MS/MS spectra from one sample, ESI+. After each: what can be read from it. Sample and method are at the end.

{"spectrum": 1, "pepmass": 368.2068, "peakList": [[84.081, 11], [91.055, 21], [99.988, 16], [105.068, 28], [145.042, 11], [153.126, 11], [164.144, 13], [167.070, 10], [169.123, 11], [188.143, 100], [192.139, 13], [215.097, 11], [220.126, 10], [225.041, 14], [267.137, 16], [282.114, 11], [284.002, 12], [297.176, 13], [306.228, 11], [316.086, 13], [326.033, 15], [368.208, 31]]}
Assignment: Ion formula probably C19H30NO6+. Retention 5.6 min.

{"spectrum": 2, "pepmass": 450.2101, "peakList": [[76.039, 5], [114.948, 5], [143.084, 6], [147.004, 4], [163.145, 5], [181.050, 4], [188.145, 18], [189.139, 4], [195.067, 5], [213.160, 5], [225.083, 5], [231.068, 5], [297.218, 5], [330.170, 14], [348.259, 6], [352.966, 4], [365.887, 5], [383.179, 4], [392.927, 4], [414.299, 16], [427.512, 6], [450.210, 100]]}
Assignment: Fragments with one fitting formula: 163.145 C7H19N2O2+, 76.039 C2H6NO2+. Retention 5.6 min.

{"spectrum": 3, "pepmass": 319.0735, "peakList": [[121.028, 17, "C7H5O2+ (loss of C10H11ClO2)"], [138.997, 28], [140.991, 5], [233.036, 100, "C13H10ClO2+ (loss of C4H6O2)"], [235.033, 16], [281.126, 5], [319.074, 25, "C17H16ClO4+ (precursor)"]]}
Assignment: [M+H]+ of C17H15ClO4; probably Fenofibric acid, CC(C)(Oc1ccc(C(=O)c2ccc(Cl)cc2)cc1)C(=O)O or a near isomer. This ion alone may not settle the call. Confidence 0.76. Retention 6.2 min.

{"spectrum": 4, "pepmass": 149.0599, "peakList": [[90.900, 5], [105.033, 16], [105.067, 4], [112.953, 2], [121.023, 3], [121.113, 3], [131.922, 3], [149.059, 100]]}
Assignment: Likely formula C9H8O2 ([M+H]+, ion C9H9O2+). Retention 6.5 min.

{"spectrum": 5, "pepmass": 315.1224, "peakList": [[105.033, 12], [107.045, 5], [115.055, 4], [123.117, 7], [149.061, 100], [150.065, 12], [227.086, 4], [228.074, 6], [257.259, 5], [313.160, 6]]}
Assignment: Ion formula probably C18H19O5+. This scan alone may not settle the call. Retention 6.5 min.

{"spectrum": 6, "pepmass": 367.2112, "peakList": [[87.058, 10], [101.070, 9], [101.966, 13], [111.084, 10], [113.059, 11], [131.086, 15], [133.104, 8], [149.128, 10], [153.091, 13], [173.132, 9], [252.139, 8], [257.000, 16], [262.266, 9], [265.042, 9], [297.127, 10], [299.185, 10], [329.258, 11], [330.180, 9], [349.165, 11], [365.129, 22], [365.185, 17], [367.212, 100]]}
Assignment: Fragments with one fitting formula: 149.128 C6H17N2O2+, 131.086 C10H11+. Retention 7.8 min.

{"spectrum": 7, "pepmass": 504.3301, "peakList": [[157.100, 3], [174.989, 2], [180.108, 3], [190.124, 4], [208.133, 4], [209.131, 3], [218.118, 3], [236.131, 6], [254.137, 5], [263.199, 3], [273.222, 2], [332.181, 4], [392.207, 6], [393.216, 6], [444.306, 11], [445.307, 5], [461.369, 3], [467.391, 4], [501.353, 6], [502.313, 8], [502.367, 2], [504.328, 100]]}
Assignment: Ion formula probably C27H47NNaO6+. Retention 10.1 min.

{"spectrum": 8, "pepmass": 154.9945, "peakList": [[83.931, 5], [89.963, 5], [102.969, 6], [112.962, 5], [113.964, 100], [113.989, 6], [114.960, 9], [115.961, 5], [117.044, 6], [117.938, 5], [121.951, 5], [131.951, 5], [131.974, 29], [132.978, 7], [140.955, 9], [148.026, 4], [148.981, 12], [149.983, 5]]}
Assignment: Likely inorganic or metal-containing ion. Confidence 0.65. Retention 15.0 min.

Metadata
Organism: Homo sapiens
Mass spectrometer: maXis 4G
Preparation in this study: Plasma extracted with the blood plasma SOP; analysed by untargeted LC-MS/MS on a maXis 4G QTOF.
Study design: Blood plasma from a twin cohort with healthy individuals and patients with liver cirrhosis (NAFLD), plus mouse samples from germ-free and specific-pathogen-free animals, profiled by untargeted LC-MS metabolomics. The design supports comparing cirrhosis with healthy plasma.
Material: blood plasma
Clinical group: liver cirrhosis
Dataset: Nobel twin study blood plasma
